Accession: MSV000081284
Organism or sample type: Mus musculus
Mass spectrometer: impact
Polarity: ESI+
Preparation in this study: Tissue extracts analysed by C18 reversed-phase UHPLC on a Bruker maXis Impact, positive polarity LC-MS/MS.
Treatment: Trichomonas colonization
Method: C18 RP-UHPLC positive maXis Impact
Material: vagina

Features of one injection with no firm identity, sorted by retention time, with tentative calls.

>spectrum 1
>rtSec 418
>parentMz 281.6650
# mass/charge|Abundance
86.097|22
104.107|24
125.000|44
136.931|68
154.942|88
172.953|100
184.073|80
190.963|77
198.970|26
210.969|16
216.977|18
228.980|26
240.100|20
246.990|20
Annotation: Likely inorganic or metal-containing ion. This scan alone may not settle the call.

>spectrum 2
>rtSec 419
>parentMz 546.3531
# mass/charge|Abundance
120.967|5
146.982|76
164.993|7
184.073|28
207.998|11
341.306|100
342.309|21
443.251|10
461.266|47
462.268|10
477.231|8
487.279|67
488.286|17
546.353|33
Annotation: Probably LPC 18:0, C26H54NO7P, as [M+Na]+.
Fragment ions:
- 546.353 C26H54NNaO7P+ precursor
- 461.266 C21H43NaO7P+
- 341.306 C21H41O3+
- 184.073 C9H12O4+•
- 164.993 C2H7NaO5P+
- 146.982 C2H5NaO4P+

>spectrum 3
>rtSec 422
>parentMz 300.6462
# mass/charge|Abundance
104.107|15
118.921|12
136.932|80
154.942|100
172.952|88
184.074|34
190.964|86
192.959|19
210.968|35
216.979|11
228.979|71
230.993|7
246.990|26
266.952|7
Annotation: Likely inorganic or metal-containing ion.

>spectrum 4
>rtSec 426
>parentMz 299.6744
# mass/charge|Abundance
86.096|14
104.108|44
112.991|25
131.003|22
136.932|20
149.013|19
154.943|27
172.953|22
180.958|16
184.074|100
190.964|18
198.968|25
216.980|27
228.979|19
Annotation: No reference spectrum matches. Formula: undetermined.

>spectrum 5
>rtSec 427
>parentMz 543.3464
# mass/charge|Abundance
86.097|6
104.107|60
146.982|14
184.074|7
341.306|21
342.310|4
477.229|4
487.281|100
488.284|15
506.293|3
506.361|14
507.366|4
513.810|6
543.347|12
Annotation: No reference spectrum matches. Formula: undetermined.

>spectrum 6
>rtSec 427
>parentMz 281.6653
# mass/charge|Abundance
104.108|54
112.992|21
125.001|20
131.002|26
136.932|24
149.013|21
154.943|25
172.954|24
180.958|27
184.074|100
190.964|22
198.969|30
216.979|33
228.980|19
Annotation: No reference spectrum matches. Formula: undetermined.

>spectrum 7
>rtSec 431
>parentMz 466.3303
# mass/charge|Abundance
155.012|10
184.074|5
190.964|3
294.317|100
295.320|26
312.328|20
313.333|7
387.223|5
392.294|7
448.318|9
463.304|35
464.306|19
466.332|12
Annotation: Probably LPE O-18:1, C23H48NO6P, as [M+H]+. This scan alone may not settle the call.
Fragment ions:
- 466.332 C23H49NO6P+ precursor
- 392.294 C20H43NO4P+
- 312.328 C20H42NO+
- 294.317 C20H40N+
- 184.074 C5H15NO4P+

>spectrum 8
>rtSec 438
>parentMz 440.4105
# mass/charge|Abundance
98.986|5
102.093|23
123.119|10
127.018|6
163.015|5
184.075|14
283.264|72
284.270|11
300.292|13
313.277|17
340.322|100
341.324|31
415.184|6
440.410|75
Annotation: Likely formula C27H53NO3 ([M+H]+, ion C27H54NO3+). Class: Fatty Acyls. This scan alone may not settle the call.
Structure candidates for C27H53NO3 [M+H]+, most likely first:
- CCCCCCCCCCCCCCCC(=O)OCCN1C(C)(C)CC(O)CC1(C)C (in silico): 0.19
- something else: 0.81
Fragment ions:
- 440.410 C27H54NO3+ precursor
- 340.322 C21H42NO2+
- 300.292 C18H38NO2+
- 283.264 C18H35O2+

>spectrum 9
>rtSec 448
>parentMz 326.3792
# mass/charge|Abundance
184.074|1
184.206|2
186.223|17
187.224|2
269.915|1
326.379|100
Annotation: [M]+ of C22H48N; probably Didecyl-dimethylammonium, CCCCCCCCCC[N+](C)(C)CCCCCCCCCC or a near isomer. Class: Organonitrogen compounds. This scan alone may not settle the call.
Structure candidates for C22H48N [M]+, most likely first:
- Didecyl-dimethylammonium, CCCCCCCCCC[N+](C)(C)CCCCCCCCCC: 0.80
- something else: 0.20
Fragment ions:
- 326.379 C22H48N+ precursor
- 186.223 C12H28N+

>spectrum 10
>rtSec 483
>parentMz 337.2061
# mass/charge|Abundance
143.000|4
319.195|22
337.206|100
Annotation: Tentative composition C19H30ClN2O+. This scan alone may not settle the call.
Structure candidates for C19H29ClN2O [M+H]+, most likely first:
- CN1CCN(CC(c2cccc(Cl)c2)C2(O)CCCCC2)CC1: 0.33
- something else: 0.67
Fragment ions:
- 337.206 C19H30ClN2O+ precursor
- 319.195 C19H28ClN2+

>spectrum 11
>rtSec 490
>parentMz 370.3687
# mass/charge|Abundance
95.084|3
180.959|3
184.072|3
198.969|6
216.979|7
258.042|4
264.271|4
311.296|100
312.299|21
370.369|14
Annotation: Ion formula C23H48NO2+; adduct and structure open. This scan alone may not settle the call.
Fragment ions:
- 370.369 C23H48NO2+ precursor
- 311.296 C20H39O2+

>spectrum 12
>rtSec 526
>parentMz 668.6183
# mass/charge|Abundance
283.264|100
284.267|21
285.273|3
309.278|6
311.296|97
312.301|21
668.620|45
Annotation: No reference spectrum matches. Tentative formulas, best first: C41H82NO5+, score 0.69. Assuming C41H82NO5+: fragments: 311.296 C20H39O2+, 283.264 C18H35O2+.

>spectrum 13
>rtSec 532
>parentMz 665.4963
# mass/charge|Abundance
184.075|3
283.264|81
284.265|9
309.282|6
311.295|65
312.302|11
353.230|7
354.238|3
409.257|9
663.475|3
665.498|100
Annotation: Tentative composition C37H70NaO8+.
Fragment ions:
- 665.498 C37H70NaO8+ precursor
- 409.257 C21H38NaO6+
- 353.230 C18H34NaO5+
- 311.295 C20H39O2+
- 309.282 C20H37O2+
- 283.264 C18H35O2+

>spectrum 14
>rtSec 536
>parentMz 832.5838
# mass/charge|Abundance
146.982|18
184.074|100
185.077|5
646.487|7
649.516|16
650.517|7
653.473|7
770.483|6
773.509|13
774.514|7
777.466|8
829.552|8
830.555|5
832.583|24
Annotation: Tentative composition C46H84NNaO8P+. Class: Glycerophospholipids.
Fragment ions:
- 832.583 C46H84NNaO8P+ precursor
- 646.487 C35H69NO7P+
- 146.982 C2H5NaO4P+

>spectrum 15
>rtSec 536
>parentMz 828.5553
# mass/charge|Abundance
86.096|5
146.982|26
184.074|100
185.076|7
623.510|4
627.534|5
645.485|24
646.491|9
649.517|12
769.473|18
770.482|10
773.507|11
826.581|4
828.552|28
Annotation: Tentative composition C46H80NNaO8P+. Class: Glycerophospholipids.
Fragment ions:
- 828.552 C46H80NNaO8P+ precursor
- 627.534 C39H72NaO4+
- 146.982 C2H5NaO4P+
- 86.096 C5H12N+

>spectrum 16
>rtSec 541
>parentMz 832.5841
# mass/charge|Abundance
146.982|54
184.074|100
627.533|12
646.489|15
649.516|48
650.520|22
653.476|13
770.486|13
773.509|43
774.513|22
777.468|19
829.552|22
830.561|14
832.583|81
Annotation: Tentative composition C46H84NNaO8P+. Class: Glycerophospholipids.
Fragment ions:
- 832.583 C46H84NNaO8P+ precursor
- 773.509 C43H75NaO8P+
- 627.533 C39H72NaO4+
- 146.982 C2H5NaO4P+

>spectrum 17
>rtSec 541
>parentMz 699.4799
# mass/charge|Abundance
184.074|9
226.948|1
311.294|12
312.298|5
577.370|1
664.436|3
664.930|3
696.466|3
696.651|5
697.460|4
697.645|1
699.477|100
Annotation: A weak lead: PC 30:4, C38H68NO8P, [M+H]+. What was isolated is the M+1 isotope of that ion.

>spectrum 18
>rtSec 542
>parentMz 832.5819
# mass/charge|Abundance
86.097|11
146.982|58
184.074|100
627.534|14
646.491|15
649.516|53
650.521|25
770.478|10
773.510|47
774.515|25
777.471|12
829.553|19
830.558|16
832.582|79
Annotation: Tentative composition C46H84NNaO8P+. Class: Glycerophospholipids.
Fragment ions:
- 832.582 C46H84NNaO8P+ precursor
- 773.510 C43H75NaO8P+
- 627.534 C39H72NaO4+
- 146.982 C2H5NaO4P+
- 86.097 C5H12N+

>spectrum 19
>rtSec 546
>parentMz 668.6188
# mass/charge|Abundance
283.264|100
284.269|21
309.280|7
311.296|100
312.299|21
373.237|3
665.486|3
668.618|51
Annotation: Tentative composition C41H82NO5+.
Fragment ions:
- 668.618 C41H82NO5+ precursor
- 311.296 C20H39O2+
- 309.280 C20H37O2+
- 283.264 C18H35O2+

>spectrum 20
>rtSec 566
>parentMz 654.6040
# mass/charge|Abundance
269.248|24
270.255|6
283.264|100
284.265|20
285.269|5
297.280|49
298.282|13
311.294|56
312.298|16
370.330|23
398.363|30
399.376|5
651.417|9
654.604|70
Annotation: Tentative composition C40H80NO5+.
Fragment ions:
- 654.604 C40H80NO5+ precursor
- 398.363 C24H48NO3+
- 311.294 C20H39O2+
- 297.280 C19H37O2+
- 283.264 C18H35O2+
- 269.248 C17H33O2+

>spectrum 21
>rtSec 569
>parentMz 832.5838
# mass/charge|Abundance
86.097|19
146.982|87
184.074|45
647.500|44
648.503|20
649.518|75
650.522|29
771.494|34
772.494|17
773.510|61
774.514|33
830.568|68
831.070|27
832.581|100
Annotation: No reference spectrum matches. Formula: undetermined. Mass differences fit C3H9N to 773.510.

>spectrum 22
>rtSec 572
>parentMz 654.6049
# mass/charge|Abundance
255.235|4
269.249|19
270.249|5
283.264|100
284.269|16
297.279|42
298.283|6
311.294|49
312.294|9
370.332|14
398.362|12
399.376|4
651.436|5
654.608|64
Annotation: Tentative composition C40H80NO5+.
Fragment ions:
- 654.608 C40H80NO5+ precursor
- 370.332 C22H44NO3+
- 297.279 C19H37O2+
- 283.264 C18H35O2+
- 269.249 C17H33O2+

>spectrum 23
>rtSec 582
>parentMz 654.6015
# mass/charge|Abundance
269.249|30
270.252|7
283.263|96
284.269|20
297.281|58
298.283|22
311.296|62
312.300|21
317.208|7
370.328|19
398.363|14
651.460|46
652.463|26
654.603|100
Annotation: Tentative composition C40H80NO5+. This scan alone may not settle the call.

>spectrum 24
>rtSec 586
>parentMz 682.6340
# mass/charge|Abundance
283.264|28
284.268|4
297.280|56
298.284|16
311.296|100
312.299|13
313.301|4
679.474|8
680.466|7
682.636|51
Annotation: Tentative composition C42H84NO5+.
Structure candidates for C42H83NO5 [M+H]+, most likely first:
- CCCCCCCCCCCCCCCCCC(=O)OCCN(CCO)CCOC(=O)CCCCCCCCCCCCCCCCC: 0.30
- something else: 0.70
Fragment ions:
- 682.636 C42H84NO5+ precursor
- 311.296 C20H39O2+
- 297.280 C19H37O2+
- 283.264 C18H35O2+

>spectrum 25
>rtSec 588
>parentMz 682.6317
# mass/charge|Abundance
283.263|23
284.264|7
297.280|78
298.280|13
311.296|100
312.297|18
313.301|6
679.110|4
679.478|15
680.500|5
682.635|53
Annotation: Tentative composition C42H84NO5+.
Structure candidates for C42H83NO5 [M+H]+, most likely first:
- CCCCCCCCCCCCCCCCCC(=O)OCCN(CCO)CCOC(=O)CCCCCCCCCCCCCCCCC: 0.30
- something else: 0.70
Fragment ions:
- 682.635 C42H84NO5+ precursor
- 311.296 C20H39O2+
- 297.280 C19H37O2+
- 283.263 C18H35O2+

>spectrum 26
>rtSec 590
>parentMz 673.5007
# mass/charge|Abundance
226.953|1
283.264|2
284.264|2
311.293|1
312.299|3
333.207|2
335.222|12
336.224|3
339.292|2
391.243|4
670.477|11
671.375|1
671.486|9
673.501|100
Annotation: Tentative composition C39H70NaO7+. This scan alone may not settle the call.

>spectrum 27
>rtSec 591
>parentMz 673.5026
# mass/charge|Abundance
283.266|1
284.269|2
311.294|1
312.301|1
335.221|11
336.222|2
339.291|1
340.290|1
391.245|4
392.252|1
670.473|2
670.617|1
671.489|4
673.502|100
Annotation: Tentative composition C39H70NaO7+. This scan alone may not settle the call.

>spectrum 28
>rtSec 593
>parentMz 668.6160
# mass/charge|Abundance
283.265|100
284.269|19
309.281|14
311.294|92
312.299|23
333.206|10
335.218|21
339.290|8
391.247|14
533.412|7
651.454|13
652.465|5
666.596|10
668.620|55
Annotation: Tentative composition C41H82NO5+.
Fragment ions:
- 668.620 C41H82NO5+ precursor
- 339.290 C21H39O3+
- 311.294 C20H39O2+
- 309.281 C20H37O2+
- 283.265 C18H35O2+

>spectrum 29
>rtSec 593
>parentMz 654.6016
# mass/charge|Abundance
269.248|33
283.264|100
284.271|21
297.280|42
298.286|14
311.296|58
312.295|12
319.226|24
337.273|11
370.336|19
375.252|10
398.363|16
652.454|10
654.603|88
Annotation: Tentative composition C40H80NO5+.
Fragment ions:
- 654.603 C40H80NO5+ precursor
- 311.296 C20H39O2+
- 297.280 C19H37O2+
- 283.264 C18H35O2+
- 269.248 C17H33O2+
